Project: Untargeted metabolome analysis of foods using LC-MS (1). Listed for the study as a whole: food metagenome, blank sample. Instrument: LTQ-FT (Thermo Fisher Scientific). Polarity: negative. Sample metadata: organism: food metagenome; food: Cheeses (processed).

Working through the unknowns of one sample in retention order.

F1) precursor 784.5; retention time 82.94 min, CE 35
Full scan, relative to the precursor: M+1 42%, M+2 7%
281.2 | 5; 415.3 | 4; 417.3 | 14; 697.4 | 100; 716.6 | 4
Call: Tentative composition C42H75NO10P-. A better scan would help confirm this.

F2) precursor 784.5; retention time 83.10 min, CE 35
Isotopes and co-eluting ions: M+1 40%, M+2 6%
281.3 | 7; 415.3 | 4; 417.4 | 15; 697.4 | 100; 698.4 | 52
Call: Likely the lipid PE 36:4 (C41H74NO8P, [M+HCOO]-).

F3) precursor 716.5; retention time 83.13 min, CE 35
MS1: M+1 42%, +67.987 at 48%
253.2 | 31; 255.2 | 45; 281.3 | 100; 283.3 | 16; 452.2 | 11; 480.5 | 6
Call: Tentative composition C39H75NO8P-.

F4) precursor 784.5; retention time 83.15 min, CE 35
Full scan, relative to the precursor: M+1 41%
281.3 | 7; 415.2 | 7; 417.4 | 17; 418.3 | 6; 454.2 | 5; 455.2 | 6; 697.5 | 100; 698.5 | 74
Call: A weak lead: PE 36:4, C41H74NO8P, [M+HCOO]-. A better scan would help confirm this.

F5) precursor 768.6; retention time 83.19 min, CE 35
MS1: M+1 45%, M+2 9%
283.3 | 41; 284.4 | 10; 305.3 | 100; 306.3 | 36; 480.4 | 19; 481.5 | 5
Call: Tentative composition C43H79NO8P-.

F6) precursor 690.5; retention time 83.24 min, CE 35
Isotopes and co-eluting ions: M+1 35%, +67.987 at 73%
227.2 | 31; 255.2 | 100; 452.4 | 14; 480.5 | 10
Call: Tentative composition C37H73NO8P-.

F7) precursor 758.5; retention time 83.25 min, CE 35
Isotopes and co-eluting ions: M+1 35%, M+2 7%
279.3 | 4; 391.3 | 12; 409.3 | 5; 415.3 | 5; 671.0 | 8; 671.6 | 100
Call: Tentative composition C40H73NO10P-.

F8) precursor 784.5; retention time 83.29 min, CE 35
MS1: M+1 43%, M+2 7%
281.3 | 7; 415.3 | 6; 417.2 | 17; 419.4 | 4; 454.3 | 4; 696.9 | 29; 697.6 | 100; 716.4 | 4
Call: Tentative composition C42H75NO10P-. A better scan would help confirm this.

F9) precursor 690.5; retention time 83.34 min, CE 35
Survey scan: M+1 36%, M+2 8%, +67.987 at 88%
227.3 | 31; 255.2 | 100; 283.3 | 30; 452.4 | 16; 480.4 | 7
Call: Tentative composition C37H73NO8P-.

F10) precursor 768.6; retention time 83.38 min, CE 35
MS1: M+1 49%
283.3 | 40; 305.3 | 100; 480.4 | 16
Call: Ion C43H79NO8P-, likely [M-H]- of C43H80NO8P; structure open. A better scan would help confirm this.

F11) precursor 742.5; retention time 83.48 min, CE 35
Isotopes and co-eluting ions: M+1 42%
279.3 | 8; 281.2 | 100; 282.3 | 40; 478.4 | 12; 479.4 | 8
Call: Tentative composition C41H77NO8P-.

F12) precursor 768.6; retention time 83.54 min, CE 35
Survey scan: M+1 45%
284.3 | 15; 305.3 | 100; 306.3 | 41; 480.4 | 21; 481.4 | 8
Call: Ion C43H79NO8P-, likely [M-H]- of C43H80NO8P; structure open.

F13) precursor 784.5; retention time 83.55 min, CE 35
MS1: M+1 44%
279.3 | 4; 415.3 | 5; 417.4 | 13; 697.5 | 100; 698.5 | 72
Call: Tentative composition C42H75NO10P-. A better scan would help confirm this.

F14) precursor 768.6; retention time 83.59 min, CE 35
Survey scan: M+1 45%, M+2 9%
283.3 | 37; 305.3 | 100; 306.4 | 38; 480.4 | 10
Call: Ion C43H79NO8P-, likely [M-H]- of C43H80NO8P; structure open. A better scan would help confirm this.

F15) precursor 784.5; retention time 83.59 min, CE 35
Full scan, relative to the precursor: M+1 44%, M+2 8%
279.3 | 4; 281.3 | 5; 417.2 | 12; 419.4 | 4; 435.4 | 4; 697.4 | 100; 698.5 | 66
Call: A weak lead: PS 36:3, C42H76NO10P, [M-H]-. A better scan would help confirm this.

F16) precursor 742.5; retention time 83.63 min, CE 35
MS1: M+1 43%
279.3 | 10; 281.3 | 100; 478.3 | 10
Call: Tentative composition C41H77NO8P-. Likely class: Glycerophospholipids. A better scan would help confirm this.
